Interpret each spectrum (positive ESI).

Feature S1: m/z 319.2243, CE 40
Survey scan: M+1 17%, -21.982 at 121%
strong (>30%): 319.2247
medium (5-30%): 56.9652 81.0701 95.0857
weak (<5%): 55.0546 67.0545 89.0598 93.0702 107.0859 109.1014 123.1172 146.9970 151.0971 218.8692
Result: Composition C18H32NaO3+; not identified further. This ion alone may not settle the call. RT = 9.4 min.
Annotated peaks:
m/z 55.0546 C4H7+
m/z 67.0545 C5H7+
m/z 81.0701 C6H9+
m/z 93.0702 C7H9+
m/z 95.0857 C7H11+
m/z 107.0859 C8H11+
m/z 109.1014 C8H13+
m/z 123.1172 C9H15+ (loss of C9H17NaO3)
m/z 319.2247 precursor

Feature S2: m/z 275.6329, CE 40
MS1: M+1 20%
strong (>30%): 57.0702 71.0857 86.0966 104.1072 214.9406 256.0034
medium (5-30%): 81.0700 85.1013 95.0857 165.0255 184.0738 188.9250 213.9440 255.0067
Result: Unknown. RT = 9.5 min

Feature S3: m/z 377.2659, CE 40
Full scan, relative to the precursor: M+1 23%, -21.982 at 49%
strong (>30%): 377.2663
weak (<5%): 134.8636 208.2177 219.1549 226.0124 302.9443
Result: Composition C21H38NaO4+; not identified further. This ion alone may not settle the call. RT = 9.6 min

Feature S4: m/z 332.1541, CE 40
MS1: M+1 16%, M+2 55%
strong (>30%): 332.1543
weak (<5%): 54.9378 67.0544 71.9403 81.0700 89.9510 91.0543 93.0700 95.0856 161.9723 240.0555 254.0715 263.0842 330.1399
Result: No confident match or formula. RT = 9.6 min

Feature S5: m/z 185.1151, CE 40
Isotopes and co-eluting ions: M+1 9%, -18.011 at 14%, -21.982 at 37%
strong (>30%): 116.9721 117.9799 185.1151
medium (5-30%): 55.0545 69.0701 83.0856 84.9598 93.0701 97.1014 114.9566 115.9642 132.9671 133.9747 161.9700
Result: Unknown. RT = 10.2 min

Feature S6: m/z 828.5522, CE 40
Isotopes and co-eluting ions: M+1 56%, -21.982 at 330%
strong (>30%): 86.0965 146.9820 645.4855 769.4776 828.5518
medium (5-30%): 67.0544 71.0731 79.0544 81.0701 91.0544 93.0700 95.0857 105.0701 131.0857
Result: C46H80NNaO8P+; most likely C46H80NO8P as [M+Na]+. No structure assigned. Likely class: Glycerophospholipids. RT = 11.3 min.
Annotated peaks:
m/z 67.0544 C5H7+
m/z 79.0544 C6H7+
m/z 81.0701 C6H9+
m/z 86.0965 C5H12N+
m/z 91.0544 C7H7+
m/z 93.0700 C7H9+
m/z 95.0857 C7H11+
m/z 105.0701 C8H9+
m/z 131.0857 C10H11+
m/z 146.9820 C2H5NaO4P+
m/z 769.4776 C43H71NaO8P+ (loss of C3H9N)
m/z 828.5518 precursor

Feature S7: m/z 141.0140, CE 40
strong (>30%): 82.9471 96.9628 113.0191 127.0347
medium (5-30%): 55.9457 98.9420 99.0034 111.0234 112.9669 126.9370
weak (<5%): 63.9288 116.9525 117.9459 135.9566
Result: Neutral losses: CO to 113.0191. The spectrum may be mixed. RT = 12.9 min

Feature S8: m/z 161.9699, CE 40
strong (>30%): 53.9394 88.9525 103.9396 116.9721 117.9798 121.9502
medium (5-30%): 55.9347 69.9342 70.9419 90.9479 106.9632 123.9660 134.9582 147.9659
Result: Reads as inorganic or metal-containing ion. The spectrum may be mixed. RT = 13.4 min

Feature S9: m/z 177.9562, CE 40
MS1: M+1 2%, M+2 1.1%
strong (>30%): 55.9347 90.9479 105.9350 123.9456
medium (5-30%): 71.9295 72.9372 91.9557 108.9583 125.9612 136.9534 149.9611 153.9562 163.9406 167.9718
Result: Reads as inorganic or metal-containing ion. RT = 13.5 min

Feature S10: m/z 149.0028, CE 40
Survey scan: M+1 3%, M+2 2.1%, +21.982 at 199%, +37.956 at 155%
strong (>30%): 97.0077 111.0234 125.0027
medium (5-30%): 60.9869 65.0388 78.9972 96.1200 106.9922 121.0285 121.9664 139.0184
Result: Neutral losses: C2H2O to 106.9922. RT = 15.0 min

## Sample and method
Source: Mus musculus
Mass spectrometer: Thermo Q Exactive HF hybrid Orbitrap
Run details: material: brown adipose tissue; time: 2 days; treatment: cold exposure 4 C; method: positive mode, BEH C18; genotype: wild type
Title: Paracrine stimulation of brown adipose tissue vascularization by adipocyte O-GlcNAc signaling
